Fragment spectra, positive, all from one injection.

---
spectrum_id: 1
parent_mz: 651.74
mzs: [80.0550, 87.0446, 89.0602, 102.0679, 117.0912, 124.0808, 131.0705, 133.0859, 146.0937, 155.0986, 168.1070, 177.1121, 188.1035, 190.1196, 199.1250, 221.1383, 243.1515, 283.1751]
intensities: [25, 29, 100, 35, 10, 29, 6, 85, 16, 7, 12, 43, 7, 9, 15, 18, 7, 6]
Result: Small ions: 117.0912 C6H13O2+, 89.0602 C4H9O2+, 87.0446 C4H7O2+. Possible markers: 89.0602 (polyethylene glycol unit). Formula: undetermined. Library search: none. Elutes at 5.1 min.

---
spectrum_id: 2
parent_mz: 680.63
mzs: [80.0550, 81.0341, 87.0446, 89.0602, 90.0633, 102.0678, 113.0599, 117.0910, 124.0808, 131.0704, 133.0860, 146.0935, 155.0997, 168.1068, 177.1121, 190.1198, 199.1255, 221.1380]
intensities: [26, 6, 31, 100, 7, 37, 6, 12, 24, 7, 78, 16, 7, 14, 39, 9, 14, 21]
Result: Small ions: 117.0910 C6H13O2+, 89.0602 C4H9O2+, 87.0446 C4H7O2+. Possible markers: 89.0602 (polyethylene glycol unit). Formula: undetermined. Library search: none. Elutes at 5.1 min.

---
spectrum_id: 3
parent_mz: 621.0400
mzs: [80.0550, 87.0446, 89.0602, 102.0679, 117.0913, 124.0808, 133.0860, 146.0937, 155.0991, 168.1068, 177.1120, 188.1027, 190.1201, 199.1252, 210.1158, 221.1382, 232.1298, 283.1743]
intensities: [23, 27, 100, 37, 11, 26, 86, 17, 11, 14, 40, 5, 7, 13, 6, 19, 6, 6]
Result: Small ions: 117.0913 C6H13O2+, 89.0602 C4H9O2+, 87.0446 C4H7O2+. Possible markers: 89.0602 (polyethylene glycol unit). Formula: undetermined. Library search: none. Elutes at 5.1 min.

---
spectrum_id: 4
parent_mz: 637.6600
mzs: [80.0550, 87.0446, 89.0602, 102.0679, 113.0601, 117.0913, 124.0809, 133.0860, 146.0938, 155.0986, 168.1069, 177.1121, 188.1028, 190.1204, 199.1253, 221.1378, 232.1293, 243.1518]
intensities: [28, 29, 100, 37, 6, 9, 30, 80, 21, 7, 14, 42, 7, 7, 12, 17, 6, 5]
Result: Small ions: 117.0913 C6H13O2+, 89.0602 C4H9O2+, 87.0446 C4H7O2+. Possible markers: 89.0602 (polyethylene glycol unit). Formula: undetermined. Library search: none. Elutes at 5.1 min.

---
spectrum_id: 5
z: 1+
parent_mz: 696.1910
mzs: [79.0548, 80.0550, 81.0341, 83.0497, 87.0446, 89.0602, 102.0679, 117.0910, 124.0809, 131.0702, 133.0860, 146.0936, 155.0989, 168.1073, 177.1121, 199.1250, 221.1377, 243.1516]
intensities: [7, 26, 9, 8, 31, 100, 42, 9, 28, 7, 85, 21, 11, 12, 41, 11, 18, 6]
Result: Small ions: 117.0910 C6H13O2+, 89.0602 C4H9O2+, 87.0446 C4H7O2+. Possible markers: 89.0602 (polyethylene glycol unit). Formula: undetermined. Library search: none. Elutes at 5.1 min.

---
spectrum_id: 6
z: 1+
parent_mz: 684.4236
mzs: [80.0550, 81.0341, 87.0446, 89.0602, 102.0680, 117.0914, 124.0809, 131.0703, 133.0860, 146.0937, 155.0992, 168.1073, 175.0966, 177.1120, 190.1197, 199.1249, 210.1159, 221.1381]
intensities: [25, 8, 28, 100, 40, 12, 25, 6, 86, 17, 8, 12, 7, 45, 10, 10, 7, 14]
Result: Small ions: 117.0914 C6H13O2+, 89.0602 C4H9O2+, 87.0446 C4H7O2+. Possible markers: 89.0602 (polyethylene glycol unit). Formula: undetermined. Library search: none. Elutes at 5.1 min.

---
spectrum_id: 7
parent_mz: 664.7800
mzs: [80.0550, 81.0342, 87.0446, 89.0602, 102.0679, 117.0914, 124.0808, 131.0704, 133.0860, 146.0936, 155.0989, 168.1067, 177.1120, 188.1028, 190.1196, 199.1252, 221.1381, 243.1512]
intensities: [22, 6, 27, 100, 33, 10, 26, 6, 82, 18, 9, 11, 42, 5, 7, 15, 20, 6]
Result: Small ions: 117.0914 C6H13O2+, 89.0602 C4H9O2+, 87.0446 C4H7O2+. Possible markers: 89.0602 (polyethylene glycol unit). Formula: undetermined. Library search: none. Elutes at 5.1 min.

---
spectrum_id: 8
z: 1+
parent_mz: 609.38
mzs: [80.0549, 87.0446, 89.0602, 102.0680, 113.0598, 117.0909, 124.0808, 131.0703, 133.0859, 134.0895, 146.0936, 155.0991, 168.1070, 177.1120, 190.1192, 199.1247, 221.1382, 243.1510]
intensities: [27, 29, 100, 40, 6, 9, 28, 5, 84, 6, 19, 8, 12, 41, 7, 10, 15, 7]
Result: Small ions: 113.0598 C6H9O2+, 89.0602 C4H9O2+, 87.0446 C4H7O2+. Possible markers: 89.0602 (polyethylene glycol unit). Formula: undetermined. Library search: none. Elutes at 5.1 min.

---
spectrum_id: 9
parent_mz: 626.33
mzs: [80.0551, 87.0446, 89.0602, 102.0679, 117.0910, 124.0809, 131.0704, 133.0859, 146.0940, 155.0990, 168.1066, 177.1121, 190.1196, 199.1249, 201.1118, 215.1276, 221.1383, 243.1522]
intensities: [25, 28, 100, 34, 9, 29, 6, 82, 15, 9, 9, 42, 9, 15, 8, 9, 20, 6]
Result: Small ions: 117.0910 C6H13O2+, 89.0602 C4H9O2+, 87.0446 C4H7O2+. Possible markers: 89.0602 (polyethylene glycol unit). Formula: undetermined. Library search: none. Elutes at 5.1 min.

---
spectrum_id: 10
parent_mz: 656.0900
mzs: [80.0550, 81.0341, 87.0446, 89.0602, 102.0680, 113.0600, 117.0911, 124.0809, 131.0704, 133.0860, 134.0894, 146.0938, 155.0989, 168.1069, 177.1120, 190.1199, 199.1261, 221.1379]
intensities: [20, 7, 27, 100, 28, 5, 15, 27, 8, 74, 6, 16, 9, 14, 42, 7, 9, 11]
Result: Small ions: 117.0911 C6H13O2+, 89.0602 C4H9O2+, 87.0446 C4H7O2+. Possible markers: 89.0602 (polyethylene glycol unit). Formula: undetermined. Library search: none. Elutes at 5.2 min.

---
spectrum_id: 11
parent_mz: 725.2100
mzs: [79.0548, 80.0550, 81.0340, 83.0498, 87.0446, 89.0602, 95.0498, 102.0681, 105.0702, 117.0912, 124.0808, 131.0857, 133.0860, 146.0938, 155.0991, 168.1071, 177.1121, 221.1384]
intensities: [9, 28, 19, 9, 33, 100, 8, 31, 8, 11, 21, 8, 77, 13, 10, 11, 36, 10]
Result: Small ions: 89.0602 C4H9O2+, 87.0446 C4H7O2+, 81.0340 C5H5O+. Possible markers: 89.0602 (polyethylene glycol unit). Formula: undetermined. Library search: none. Elutes at 5.2 min.

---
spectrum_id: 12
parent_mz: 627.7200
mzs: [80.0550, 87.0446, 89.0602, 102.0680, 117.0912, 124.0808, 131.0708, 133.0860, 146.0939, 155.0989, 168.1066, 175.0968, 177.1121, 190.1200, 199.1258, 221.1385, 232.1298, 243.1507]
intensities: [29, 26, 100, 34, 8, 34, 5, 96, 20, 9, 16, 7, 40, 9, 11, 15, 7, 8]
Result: Small ions: 117.0912 C6H13O2+, 89.0602 C4H9O2+, 87.0446 C4H7O2+. Possible markers: 89.0602 (polyethylene glycol unit). Formula: undetermined. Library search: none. Elutes at 5.2 min.

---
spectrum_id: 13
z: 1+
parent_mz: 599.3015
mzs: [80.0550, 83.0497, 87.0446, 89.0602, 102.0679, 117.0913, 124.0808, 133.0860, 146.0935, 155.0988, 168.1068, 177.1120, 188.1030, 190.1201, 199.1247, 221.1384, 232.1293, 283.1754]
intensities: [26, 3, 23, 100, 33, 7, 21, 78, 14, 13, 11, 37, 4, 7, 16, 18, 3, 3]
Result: Small ions: 117.0913 C6H13O2+, 89.0602 C4H9O2+, 87.0446 C4H7O2+. Possible markers: 89.0602 (polyethylene glycol unit). Formula: undetermined. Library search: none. Elutes at 5.2 min.

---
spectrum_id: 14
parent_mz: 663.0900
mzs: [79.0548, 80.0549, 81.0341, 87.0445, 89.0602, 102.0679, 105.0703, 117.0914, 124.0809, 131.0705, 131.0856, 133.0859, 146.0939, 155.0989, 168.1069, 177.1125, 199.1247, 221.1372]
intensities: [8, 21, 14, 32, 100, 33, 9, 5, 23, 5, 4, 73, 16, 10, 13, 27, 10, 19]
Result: Small ions: 89.0602 C4H9O2+, 87.0445 C4H7O2+, 81.0341 C5H5O+. Possible markers: 89.0602 (polyethylene glycol unit). Formula: undetermined. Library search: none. Elutes at 5.2 min.

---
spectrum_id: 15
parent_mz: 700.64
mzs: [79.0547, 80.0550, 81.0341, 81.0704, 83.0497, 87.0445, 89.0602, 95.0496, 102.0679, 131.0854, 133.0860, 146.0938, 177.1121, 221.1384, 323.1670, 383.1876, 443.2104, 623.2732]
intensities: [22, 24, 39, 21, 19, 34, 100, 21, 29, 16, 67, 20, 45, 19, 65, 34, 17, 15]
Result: Small ions: 89.0602 C4H9O2+, 87.0445 C4H7O2+, 81.0341 C5H5O+. Possible markers: 89.0602 (polyethylene glycol unit). Formula: undetermined. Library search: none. Elutes at 5.2 min.

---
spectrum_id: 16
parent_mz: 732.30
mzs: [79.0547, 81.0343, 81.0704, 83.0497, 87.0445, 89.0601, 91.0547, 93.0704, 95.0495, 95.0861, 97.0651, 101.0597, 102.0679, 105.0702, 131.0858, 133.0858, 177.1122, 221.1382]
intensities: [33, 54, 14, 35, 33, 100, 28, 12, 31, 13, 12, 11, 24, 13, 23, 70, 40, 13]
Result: Small ions: 89.0601 C4H9O2+, 83.0497 C5H7O+, 81.0343 C5H5O+. Possible markers: 89.0601 (polyethylene glycol unit). Formula: undetermined. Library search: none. Elutes at 5.3 min.

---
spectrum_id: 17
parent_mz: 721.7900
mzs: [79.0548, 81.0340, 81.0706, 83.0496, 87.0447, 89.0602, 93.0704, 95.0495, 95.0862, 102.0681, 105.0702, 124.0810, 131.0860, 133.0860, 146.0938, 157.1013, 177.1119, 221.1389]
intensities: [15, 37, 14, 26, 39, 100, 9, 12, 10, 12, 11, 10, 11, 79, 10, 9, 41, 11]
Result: Small ions: 89.0602 C4H9O2+, 87.0447 C4H7O2+, 81.0340 C5H5O+. Possible markers: 89.0602 (polyethylene glycol unit). Formula: undetermined. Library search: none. Elutes at 5.3 min.

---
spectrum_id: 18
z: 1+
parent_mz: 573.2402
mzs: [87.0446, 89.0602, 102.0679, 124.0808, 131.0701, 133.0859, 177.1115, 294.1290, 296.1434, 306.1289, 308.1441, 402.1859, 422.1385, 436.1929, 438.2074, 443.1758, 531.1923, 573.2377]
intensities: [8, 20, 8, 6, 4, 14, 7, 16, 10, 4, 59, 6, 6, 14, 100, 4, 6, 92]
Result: Small ions: 89.0602 C4H9O2+, 87.0446 C4H7O2+. Possible markers: 89.0602 (polyethylene glycol unit). Formula: undetermined. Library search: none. Elutes at 5.3 min.

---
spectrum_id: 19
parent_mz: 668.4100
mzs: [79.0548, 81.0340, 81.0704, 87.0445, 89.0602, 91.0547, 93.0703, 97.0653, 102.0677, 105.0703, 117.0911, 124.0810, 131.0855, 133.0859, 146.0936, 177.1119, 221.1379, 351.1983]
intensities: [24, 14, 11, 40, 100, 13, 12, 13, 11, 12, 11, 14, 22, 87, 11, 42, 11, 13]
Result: Small ions: 89.0602 C4H9O2+, 87.0445 C4H7O2+, 79.0548 C6H7+. Possible markers: 89.0602 (polyethylene glycol unit). Formula: undetermined. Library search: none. Elutes at 5.3 min.

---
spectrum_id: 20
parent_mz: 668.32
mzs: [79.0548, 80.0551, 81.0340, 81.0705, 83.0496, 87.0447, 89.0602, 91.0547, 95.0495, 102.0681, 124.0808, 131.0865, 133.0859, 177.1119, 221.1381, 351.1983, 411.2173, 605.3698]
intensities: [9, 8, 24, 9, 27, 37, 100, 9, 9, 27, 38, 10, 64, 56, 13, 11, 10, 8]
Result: Small ions: 89.0602 C4H9O2+, 87.0447 C4H7O2+, 83.0496 C5H7O+. Possible markers: 89.0602 (polyethylene glycol unit). Formula: undetermined. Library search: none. Elutes at 5.3 min.

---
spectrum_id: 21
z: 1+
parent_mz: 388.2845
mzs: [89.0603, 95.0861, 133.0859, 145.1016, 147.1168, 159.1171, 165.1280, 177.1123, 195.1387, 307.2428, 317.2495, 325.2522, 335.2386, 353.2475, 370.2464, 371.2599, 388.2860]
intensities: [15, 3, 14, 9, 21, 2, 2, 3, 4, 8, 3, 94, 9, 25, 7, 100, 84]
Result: Small ions: 147.1168 C11H15+, 145.1016 C11H13+, 89.0603 C4H9O2+. Possible markers: 89.0603 (polyethylene glycol unit). Formula: undetermined. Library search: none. Elutes at 5.3 min.

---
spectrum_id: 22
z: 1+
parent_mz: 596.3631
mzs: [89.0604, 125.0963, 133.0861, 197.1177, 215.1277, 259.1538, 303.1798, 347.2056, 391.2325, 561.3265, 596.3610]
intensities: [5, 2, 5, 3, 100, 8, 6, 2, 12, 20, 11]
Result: Small ions: 89.0604 C4H9O2+. Formula: undetermined. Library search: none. Elutes at 5.3 min.

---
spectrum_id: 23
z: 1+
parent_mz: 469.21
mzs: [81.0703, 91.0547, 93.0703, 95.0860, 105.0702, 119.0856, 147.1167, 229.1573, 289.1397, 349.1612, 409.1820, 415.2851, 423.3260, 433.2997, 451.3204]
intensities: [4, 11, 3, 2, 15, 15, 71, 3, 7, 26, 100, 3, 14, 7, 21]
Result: Small ions: 147.1167 C11H15+, 119.0856 C9H11+, 105.0702 C8H9+. Formula: undetermined. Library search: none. Elutes at 5.6 min.

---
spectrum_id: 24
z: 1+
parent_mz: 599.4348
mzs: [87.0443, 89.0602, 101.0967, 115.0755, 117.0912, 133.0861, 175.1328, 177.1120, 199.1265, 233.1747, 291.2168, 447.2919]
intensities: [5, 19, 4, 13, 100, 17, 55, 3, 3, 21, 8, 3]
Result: Small ions: 117.0912 C6H13O2+, 115.0755 C6H11O2+, 89.0602 C4H9O2+. Possible markers: 89.0602 (polyethylene glycol unit). Formula: undetermined. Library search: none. Elutes at 5.6 min.

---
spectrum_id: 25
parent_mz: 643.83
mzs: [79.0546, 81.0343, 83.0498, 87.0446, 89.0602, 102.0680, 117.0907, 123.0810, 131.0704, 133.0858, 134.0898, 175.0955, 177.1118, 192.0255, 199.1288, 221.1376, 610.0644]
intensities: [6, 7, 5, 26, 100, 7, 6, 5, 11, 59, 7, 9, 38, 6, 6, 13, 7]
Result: Small ions: 131.0704 C6H11O3+, 89.0602 C4H9O2+, 87.0446 C4H7O2+. Possible markers: 89.0602 (polyethylene glycol unit). Formula: undetermined. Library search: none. Elutes at 5.7 min.

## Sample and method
Organism: Homo sapiens
Acquired on: Q Exactive
Method: Q Exactive
Material: feces
Dataset: AMG SeedGrant
